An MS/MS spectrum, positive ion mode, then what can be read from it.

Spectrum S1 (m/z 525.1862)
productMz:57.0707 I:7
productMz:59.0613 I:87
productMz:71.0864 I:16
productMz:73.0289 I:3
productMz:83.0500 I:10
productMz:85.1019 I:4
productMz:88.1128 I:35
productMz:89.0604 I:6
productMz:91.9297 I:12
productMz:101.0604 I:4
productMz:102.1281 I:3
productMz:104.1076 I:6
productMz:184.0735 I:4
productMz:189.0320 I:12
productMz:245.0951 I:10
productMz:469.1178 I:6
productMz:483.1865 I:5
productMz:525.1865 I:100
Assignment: Fragments with one fitting formula: 104.1076 C5H14NO+, 89.0604 C4H9O2+, 88.1128 C5H14N+, 71.0864 C5H11+, 59.0613 C2H7N2+, 57.0707 C4H9+. Formula: undetermined. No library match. Retention 2.5 min.

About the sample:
Source: Homo sapiens
Mass spectrometer: Q-Exactive
Preparation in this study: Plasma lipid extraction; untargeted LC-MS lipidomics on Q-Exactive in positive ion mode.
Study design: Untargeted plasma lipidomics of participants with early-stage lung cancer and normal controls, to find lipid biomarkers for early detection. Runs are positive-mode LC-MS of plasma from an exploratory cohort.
Method: positive mode LC-MS, Q-Exactive
Material: plasma
Clinical group: normal control
Dataset: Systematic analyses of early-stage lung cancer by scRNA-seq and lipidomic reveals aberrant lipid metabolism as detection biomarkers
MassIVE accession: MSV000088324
